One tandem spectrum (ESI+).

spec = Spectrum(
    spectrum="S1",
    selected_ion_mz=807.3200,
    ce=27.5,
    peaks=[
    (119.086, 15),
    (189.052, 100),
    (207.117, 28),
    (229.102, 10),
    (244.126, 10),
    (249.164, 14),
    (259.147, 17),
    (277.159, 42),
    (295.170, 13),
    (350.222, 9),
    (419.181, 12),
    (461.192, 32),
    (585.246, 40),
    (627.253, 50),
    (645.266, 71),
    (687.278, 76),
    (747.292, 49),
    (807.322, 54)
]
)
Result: Precursor loses C6H10O5 to 645.266. Low-mass fragments fit 119.086 C9H11+.

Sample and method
Organism listed for the study: Taxus wallichiana var. chinensis
Acquired on: Q Exactive
Dataset: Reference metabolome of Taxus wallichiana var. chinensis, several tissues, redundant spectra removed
